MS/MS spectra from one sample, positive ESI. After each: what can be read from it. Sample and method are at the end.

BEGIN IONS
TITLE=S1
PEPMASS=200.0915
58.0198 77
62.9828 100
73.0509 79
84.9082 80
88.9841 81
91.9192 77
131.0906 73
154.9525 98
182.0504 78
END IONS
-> Ion formula C9H14NO4+; adduct and structure open. A better scan would help confirm this. Some main peaks are unassigned, so the spectrum may be mixed. Retention 1.9 min. Energy setting: 50.

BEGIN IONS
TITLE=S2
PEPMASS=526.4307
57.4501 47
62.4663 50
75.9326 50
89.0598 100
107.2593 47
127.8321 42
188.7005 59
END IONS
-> Best ion formula, uncertain: C27H60NO8+. A better scan would help confirm this. Some main peaks are unassigned, so the spectrum may be mixed. Retention 1.8 min. Energy setting: 50.

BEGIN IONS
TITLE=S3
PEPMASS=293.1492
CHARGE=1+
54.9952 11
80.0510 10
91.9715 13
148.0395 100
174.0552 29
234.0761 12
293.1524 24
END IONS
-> Best ion formula, uncertain: C15H21N2O4+. Retention 1.9 min. Energy setting: 50.
Structure candidates, most likely first: C[N+](C)(C)CC(O)CC(=O)Oc1ccc2c(c1)CC(=O)N2 as [M]+ (in silico): 0.14; CCCNC(c1ccc2[nH]c(=O)oc2c1)C1COCCO1 as [M+H]+: 0.04; something else: 0.82
Assigned peaks: 148.0395: C8H6NO2+; 174.0552: C10H8NO2+; 234.0761: C12H12NO4+; 293.1524: C15H21N2O4+ (precursor)

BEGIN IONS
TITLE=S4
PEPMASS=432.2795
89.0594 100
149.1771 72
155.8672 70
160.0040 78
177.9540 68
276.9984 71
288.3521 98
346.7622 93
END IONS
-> Best ion formula, uncertain: C18H42NO10+. A better scan would help confirm this. Some main peaks are unassigned, so the spectrum may be mixed. Retention 1.8 min. Energy setting: 50.

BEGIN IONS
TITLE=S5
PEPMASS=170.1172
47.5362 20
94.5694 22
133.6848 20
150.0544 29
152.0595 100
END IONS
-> Best ion formula, uncertain: C9H16NO2+. Some main peaks are unassigned, so the spectrum may be mixed. The spectrum may be mixed. Retention 1.8 min. Energy setting: 50.

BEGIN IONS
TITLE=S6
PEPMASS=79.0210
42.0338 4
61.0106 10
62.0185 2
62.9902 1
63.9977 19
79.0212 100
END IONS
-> [M+H]+ of C2H6OS, probably Dimethyl sulfoxide, C[S+](C)[O-]. Retention 1.8 min. Energy setting: 50.
Structure candidates for C2H6OS [M+H]+, most likely first: Dimethyl sulfoxide, C[S+](C)[O-]: 0.77; something else: 0.23
Assigned peaks: 61.0106: C2H5S+; 62.9902: CH3OS+; 79.0212: C2H7OS+ (precursor)

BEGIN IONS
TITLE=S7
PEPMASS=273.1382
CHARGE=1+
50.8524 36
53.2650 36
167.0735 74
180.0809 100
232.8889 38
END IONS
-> Best ion formula, uncertain: C19H17N2+. Retention 1.8 min. Energy setting: 50.
Structure candidates for C19H16N2 [M+H]+, most likely first: N,N'-diphenylbenzenecarboximidamide, c1ccc(N=C(Nc2ccccc2)c2ccccc2)cc1: 0.15; something else: 0.85
Assigned peaks: 167.0735: C12H9N+•; 180.0809: C13H10N+

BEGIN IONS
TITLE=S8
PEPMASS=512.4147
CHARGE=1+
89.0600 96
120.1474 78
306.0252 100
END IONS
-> Best ion formula, uncertain: C26H58NO8+. Some main peaks are unassigned, so the spectrum may be mixed. Retention 1.8 min. Energy setting: 50.

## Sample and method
Acquired on: Thermo Orbitrap Exploris 240
Run type: pooled QC
Sample: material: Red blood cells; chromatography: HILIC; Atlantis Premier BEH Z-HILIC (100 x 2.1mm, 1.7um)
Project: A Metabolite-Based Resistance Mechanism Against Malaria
